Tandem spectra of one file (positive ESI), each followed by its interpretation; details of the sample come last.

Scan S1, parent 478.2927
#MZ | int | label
62.061 | 11 | C2H8NO+
67.055 | 4 | C5H7+
69.070 | 5 | C5H9+
81.070 | 8 | C6H9+
95.086 | 8 | C7H11+
104.107 | 8 | C5H14NO+
109.101 | 4 | C8H13+
123.117 | 4 | C9H15+
149.096 | 12 | C10H13O+
175.112 | 3 | 
306.279 | 100 | C20H36NO+
307.282 | 23 | 
337.274 | 22 | C21H37O3+
338.277 | 6 | 
Assignment: Ion C23H45NO7P+, likely [M+H]+ of C23H44NO7P; structure open. Likely class: Glycerophospholipids. Elutes at 5.0 min.
Ranked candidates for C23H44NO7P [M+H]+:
GP-NAE 18:2, CCCCCC=CCC=CCCCCCCCC(=O)NCCOP(=O)(O)OCC(O)CO: 0.48
CCCCCC=CCC=CCCCCCCCC(=O)C(CN)OP(=O)(O)OCC(O)CO: 0.05
other: 0.47

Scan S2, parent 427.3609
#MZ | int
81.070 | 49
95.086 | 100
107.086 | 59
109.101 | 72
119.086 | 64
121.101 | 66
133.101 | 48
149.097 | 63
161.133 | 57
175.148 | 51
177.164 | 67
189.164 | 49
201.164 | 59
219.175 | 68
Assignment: Ranked ion formulas (unconfirmed): C26H51O2S+ (100% of fragment height). If C26H51O2S+: assigned ions: 219.175 C15H23O+, 201.164 C15H21+, 189.164 C14H21+, 177.164 C13H21+, 175.148 C13H19+, 161.133 C12H17+, 149.097 C10H13O+, 133.101 C10H13+, 121.101 C9H13+, 119.086 C9H11+, 109.101 C8H13+, 107.086 C8H11+, 95.086 C7H11+, 81.070 C6H9+. Elutes at 5.0 min.

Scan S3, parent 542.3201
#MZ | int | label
57.034 | 4 | C3H5O+
59.050 | 3 | 
86.097 | 16 | C5H12N+
95.086 | 4 | 
104.107 | 100 | C5H14NO+
105.111 | 4 | 
120.081 | 4 | 
146.982 | 16 | C2H5NaO4P+
166.086 | 5 | C9H12NO2+
483.248 | 26 | C23H41NaO7P+ (C3H9N lost)
484.251 | 8 | 
501.293 | 5 | C24H47NaO7P+ (C2H3N lost)
505.348 | 3 | 
542.324 | 8 | C26H50NNaO7P+ precursor
Assignment: Ion C26H50NNaO7P+, likely [M+Na]+ of C26H50NO7P; structure open. Likely class: Glycerophospholipids. Elutes at 5.1 min.

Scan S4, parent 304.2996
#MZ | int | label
58.066 | 18 | C3H8N+
91.054 | 50 | C7H7+
92.058 | 4 | 
93.070 | 2 | 
107.086 | 1 | 
109.101 | 1 | 
135.117 | 1 | 
212.238 | 25 | C14H30N+ (C7H8 lost)
213.241 | 4 | 
304.300 | 100 | C21H38N+ precursor
Assignment: [M]+ of C21H38N; probably Benzododecinium, CCCCCCCCCCCC[N+](C)(C)Cc1ccccc1 or a near isomer. Likely class: Benzene and substituted derivatives. Elutes at 5.1 min.
Ranked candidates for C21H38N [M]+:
Benzododecinium, CCCCCCCCCCCC[N+](C)(C)Cc1ccccc1: 0.82
other: 0.18

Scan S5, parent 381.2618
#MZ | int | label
81.070 | 1 | C6H9+
89.060 | 1 | 
95.086 | 1 | C7H11+
107.086 | 1 | C8H11+
109.101 | 1 | C8H13+
123.044 | 4 | C7H7O2+
137.060 | 1 | C8H9O2+
149.060 | 1 | C9H9O2+
163.075 | 3 | C10H11O2+
321.182 | 2 | 
321.240 | 17 | C18H34NaO3+ (C2H4O2 lost)
322.244 | 5 | 
339.194 | 1 | 
381.262 | 100 | C20H38NaO5+ precursor
Assignment: Best ion formula, uncertain: C20H38NaO5+. Another ion of the same compound would help confirm this. Elutes at 5.0 min.

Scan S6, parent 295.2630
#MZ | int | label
55.055 | 44 | C4H7+
57.071 | 47 | C4H9+
67.055 | 47 | C5H7+
69.070 | 100 | C5H9+
71.086 | 48 | C5H11+
81.070 | 81 | C6H9+
83.086 | 84 | C6H11+
93.070 | 44 | C7H9+
95.086 | 83 | C7H11+
97.101 | 78 | C7H13+
109.101 | 55 | C8H13+
121.101 | 45 | C9H13+
149.133 | 50 | C11H17+
277.216 | 44 | 
Assignment: A weak lead: FA 18:1;O methyl ester, C19H36O3, [M+H-H2O]+. Elutes at 5.1 min.

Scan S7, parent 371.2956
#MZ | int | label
81.070 | 53 | C6H9+
95.086 | 41 | C7H11+
107.086 | 31 | C8H11+
109.101 | 30 | C8H13+
121.101 | 33 | C9H13+
133.101 | 27 | C10H13+
135.117 | 36 | C10H15+
147.117 | 27 | C11H15+
149.133 | 31 | C11H17+
161.133 | 45 | C12H17+
175.149 | 24 | C13H19+
215.180 | 25 | C16H23+
235.170 | 30 | C15H23O2+
371.296 | 100 | C25H39O2+ precursor
Assignment: [M+H-2H2O]+ of C25H42O4; probably Methyl Deoxycholate, COC(=O)CCC(C)C1CCC2C3CCC4CC(O)CCC4(C)C3CC(O)C12C or a near isomer. Likely class: Steroids and steroid derivatives. Elutes at 5.1 min.
Ranked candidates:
Methyl Deoxycholate, COC(=O)CCC(C)C1CCC2C3CCC4CC(O)CCC4(C)C3CC(O)C12C as [M+H-2H2O]+: 0.47
COC(=O)CCC(C)C1CCC2C3C(O)CC4CC(O)CCC4(C)C3CCC12C as [M+H-2H2O]+: 0.06
COC(=O)CCC(C)C1CCC2C3CCC4C=CCCC4(C)C3CC(O)C12C as [M+H-H2O]+: 0.05
COC(=O)CCC(C)C1CCC2C3CCC4CC(O)CCC4(C)C3C(O)CC12C as [M+H-2H2O]+: 0.05
CC(CCC(=O)O)C1(C)CCC2C3C(O)CC4CC(O)CCC4(C)C3CCC21C as [M+H-2H2O]+: 0.03
other: 0.34

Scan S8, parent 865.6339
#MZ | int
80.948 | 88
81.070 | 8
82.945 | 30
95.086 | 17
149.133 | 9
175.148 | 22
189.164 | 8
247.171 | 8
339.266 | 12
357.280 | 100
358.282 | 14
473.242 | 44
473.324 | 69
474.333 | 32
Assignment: Small ions: 149.133 C11H17+, 95.086 C7H11+, 81.070 C6H9+. Elutes at 5.0 min.

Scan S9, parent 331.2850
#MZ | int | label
55.055 | 31 | C4H7+
67.055 | 29 | C5H7+
69.070 | 83 | C5H9+
81.070 | 69 | C6H9+
83.086 | 89 | C6H11+
95.086 | 72 | C7H11+
97.101 | 100 | C7H13+
109.101 | 48 | C8H13+
111.117 | 42 | C8H15+
121.101 | 40 | C9H13+
135.117 | 36 | C10H15+
149.133 | 37 | C11H17+
245.226 | 49 | C18H29+ (CH10O4 lost)
263.237 | 61 | C18H31O+ (CH8O3 lost)
Assignment: Tentatively methyl 10,18-dihydroxyoctadecanoate, COC(=O)CCCCCCCCC(O)CCCCCCCCO or a related isomer (C19H38O4, [M+H]+). Likely class: Fatty Acyls. Elutes at 5.1 min.
Ranked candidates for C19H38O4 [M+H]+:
methyl 9,18-dihydroxyoctadecanoate, COC(=O)CCCCCCCC(O)CCCCCCCCCO: 0.18
methyl 10,18-dihydroxyoctadecanoate, COC(=O)CCCCCCCCC(O)CCCCCCCCO: 0.16
methyl 9,10-dihydroxyoctadecanoate, CCCCCCCCC(O)C(O)CCCCCCCC(=O)OC: 0.04
other: 0.62

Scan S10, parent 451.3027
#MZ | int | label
69.070 | 3 | C5H9+
81.070 | 4 | C6H9+
88.039 | 6 | 
95.086 | 9 | C7H11+
107.086 | 2 | C8H11+
109.101 | 6 | C8H13+
115.037 | 37 | C3H8NaO3+
123.044 | 4 | C7H7O2+
140.068 | 2 | 
175.112 | 4 | C12H15O+
278.285 | 6 | 
326.268 | 4 | 
359.257 | 4 | 
451.304 | 100 | C24H44NaO6+ precursor
Assignment: Ion C24H44NaO6+, likely [M+Na]+ of C24H44O6; structure open. Elutes at 5.1 min.

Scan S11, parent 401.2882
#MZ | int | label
81.070 | 2 | C6H9+
95.086 | 2 | C7H11+
109.101 | 3 | C8H13+
112.022 | 5 | 
115.037 | 34 | C3H8NaO3+
120.066 | 2 | 
121.101 | 2 | C9H13+
129.070 | 2 | C10H9+
131.085 | 2 | C10H11+
283.263 | 2 | C18H35O2+
297.297 | 5 | 
309.240 | 2 | C17H34NaO3+ (C3H8O3 lost)
369.203 | 2 | 
401.288 | 100 | C20H42NaO6+ precursor
Assignment: Ion C20H42NaO6+, likely [M+Na]+ of C20H42O6; structure open. Elutes at 5.1 min.

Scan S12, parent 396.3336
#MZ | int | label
57.070 | 38 | C4H9+
59.050 | 45 | C3H7O+
69.045 | 49 | 
71.086 | 31 | C5H11+
81.070 | 26 | C6H9+
85.102 | 42 | C6H13+
89.060 | 100 | C4H9O2+
95.086 | 35 | C7H11+
102.091 | 24 | 
109.101 | 23 | C8H13+
123.044 | 27 | C7H7O2+
133.086 | 58 | C6H13O3+
239.150 | 25 | C10H23O6+
379.312 | 73 | 
Assignment: Best ion formula, uncertain: C20H46NO6+. Likely class: Organooxygen compounds. A better scan would help confirm this. Elutes at 5.2 min.

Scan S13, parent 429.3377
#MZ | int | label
81.070 | 24 | C6H9+
95.086 | 31 | C7H11+
97.065 | 26 | C6H9O+
107.086 | 20 | C8H11+
109.101 | 27 | C8H13+
119.086 | 20 | C9H11+
135.081 | 42 | C9H11O+
159.117 | 29 | C12H15+
161.096 | 24 | C11H13O+
161.133 | 21 | C12H17+
175.112 | 100 | C12H15O+
175.148 | 20 | C13H19+
189.128 | 28 | C13H17O+
411.326 | 40 | C28H43O2+ (H2O lost)
Assignment: Best ion formula, uncertain: C28H45O3+. A better scan would help confirm this. Elutes at 5.1 min.

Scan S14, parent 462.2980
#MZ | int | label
81.070 | 48 | C6H9+
95.086 | 55 | C7H11+
107.086 | 33 | C8H11+
109.101 | 38 | C8H13+
119.086 | 32 | C9H11+
121.101 | 37 | C9H13+
149.096 | 100 | C10H13O+
151.076 | 63 | C9H11O2+
177.164 | 38 | C13H21+
189.128 | 41 | C13H17O+
290.284 | 65 | C20H36N+
308.294 | 67 | C20H38NO+
444.288 | 31 | C23H43NO5P+ (H2O lost)
462.299 | 40 | C23H45NO6P+ precursor
Assignment: Probably LPE O-18:3, C23H44NO6P, as [M+H]+. A better scan would help confirm this. Elutes at 5.1 min.

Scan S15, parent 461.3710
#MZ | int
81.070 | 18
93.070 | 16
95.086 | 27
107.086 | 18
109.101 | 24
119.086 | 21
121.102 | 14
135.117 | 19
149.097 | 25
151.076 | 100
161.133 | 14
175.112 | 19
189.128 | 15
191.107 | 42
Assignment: Small ions: 161.133 C12H17+, 149.097 C10H13O+, 135.117 C10H15+, 121.102 C9H13+, 119.086 C9H11+, 109.101 C8H13+, 107.086 C8H11+, 95.086 C7H11+, 93.070 C7H9+, 81.070 C6H9+. Ranked ion formulas (unconfirmed): C28H49N2O3+ (100% of fragment height). Elutes at 5.1 min.

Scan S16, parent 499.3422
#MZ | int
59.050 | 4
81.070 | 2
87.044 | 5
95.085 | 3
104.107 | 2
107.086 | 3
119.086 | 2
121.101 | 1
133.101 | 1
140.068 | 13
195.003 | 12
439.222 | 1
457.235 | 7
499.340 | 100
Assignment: Ion C29H48NaO5+, likely [M+Na]+ of C29H48O5; structure open. Elutes at 5.0 min.

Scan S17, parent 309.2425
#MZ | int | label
67.055 | 5 | C5H7+
69.070 | 6 | C5H9+
81.070 | 7 | C6H9+
95.086 | 7 | C7H11+
121.101 | 9 | C9H13+
123.044 | 100 | C7H7O2+
124.048 | 7 | 
135.117 | 9 | C10H15+
163.076 | 12 | C10H11O2+
249.184 | 7 | C16H25O2+ (C3H8O lost)
277.180 | 55 | 
277.216 | 9 | C18H29O2+ (CH4O lost)
278.184 | 11 | 
309.242 | 5 | C19H33O3+ precursor
Assignment: Ion C19H33O3+, likely [M+H]+ of C19H32O3; structure open. Elutes at 5.0 min.

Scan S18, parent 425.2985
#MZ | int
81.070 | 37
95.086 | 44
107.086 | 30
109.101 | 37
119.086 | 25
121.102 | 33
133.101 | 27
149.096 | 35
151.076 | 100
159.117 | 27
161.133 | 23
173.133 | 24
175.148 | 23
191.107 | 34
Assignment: Small ions: 173.133 C13H17+, 161.133 C12H17+, 159.117 C12H15+, 149.096 C10H13O+, 133.101 C10H13+, 121.102 C9H13+, 119.086 C9H11+, 109.101 C8H13+, 107.086 C8H11+, 95.086 C7H11+, 81.070 C6H9+. Ranked ion formulas (unconfirmed): C23H41N2O5+ (100% of fragment height). Elutes at 5.1 min.

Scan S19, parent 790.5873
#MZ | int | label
57.034 | 9 | C3H5O+
59.050 | 100 | C3H7O+
60.053 | 2 | 
99.081 | 2 | 
115.076 | 6 | C6H11O2+
117.091 | 34 | C6H13O2+
175.133 | 12 | C9H19O3+
233.175 | 4 | C12H25O4+
447.347 | 3 | 
Assignment: [M+NH4]+ of C39H80O14, probably CC(O)COC(C)COC(C)COC(C)COC(C)COC(C)COC(C)COC(C)COC(C)COC(C)COC(C)COC(C)COC(C)CO. Likely class: Organooxygen compounds. Elutes at 5.2 min.
Ranked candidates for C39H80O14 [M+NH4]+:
CC(O)COC(C)COC(C)COC(C)COC(C)COC(C)COC(C)COC(C)COC(C)COC(C)COC(C)COC(C)COC(C)CO: 0.77
other: 0.23

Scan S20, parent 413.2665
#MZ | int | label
81.070 | 7 | C6H9+
95.086 | 5 | C7H11+
107.086 | 5 | C8H11+
109.102 | 6 | C8H13+
119.086 | 5 | C9H11+
121.101 | 4 | C9H13+
133.101 | 4 | C10H13+
145.102 | 4 | C11H13+
147.117 | 5 | C11H15+
159.117 | 5 | C12H15+
337.251 | 8 | 
355.264 | 19 | C24H35O2+ (H3NaO2 lost)
373.274 | 7 | C24H37O3+ (HNaO lost)
413.267 | 100 | C24H38NaO4+ precursor
Assignment: Ion C24H38NaO4+, likely [M+Na]+ of C24H38O4; structure open. Likely class: Steroids and steroid derivatives. Elutes at 5.0 min.
Ranked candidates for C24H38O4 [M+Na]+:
Apocholic acid, CC(CCC(=O)O)C1CCC2=C3CCC4CC(O)CCC4(C)C3CC(O)C21C: 0.21
3a,7k-chenodeoxy-cholic-acid, CC(CCC(=O)O)C1CCC2C3C(=O)CC4CC(O)CCC4(C)C3CCC12C: 0.19
6beta-Hydroxy-3-oxo-5beta-cholan-24-oic Acid, CC(CCC(=O)O)C1CCC2C3CC(O)C4CC(=O)CCC4(C)C3CCC12C: 0.06
3beta-Hydroxy-11-oxo-5beta-cholan-24-oic Acid, CC(CCC(=O)O)C1CCC2C3CCC4CC(O)CCC4(C)C3C(=O)CC12C: 0.06
other: 0.48

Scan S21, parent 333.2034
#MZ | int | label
58.066 | 10 | 
67.055 | 11 | C5H7+
69.070 | 9 | C5H9+
81.070 | 19 | C6H9+
91.054 | 28 | C7H7+
95.086 | 17 | C7H11+
105.034 | 8 | C7H5O+
109.102 | 10 | C8H13+
123.044 | 70 | C7H7O2+
149.060 | 100 | C9H9O2+
150.063 | 11 | 
240.269 | 13 | 
279.232 | 12 | 
333.203 | 45 | C18H30NaO4+ precursor
Assignment: Best ion formula, uncertain: C18H30NaO4+. Elutes at 5.2 min.

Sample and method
Organism or sample type: Mus musculus
MS platform: Q Exactive
Method: C18 UHPLC, Q Exactive, positive mode
Material: feces
Strain: C57BL/6N
Title: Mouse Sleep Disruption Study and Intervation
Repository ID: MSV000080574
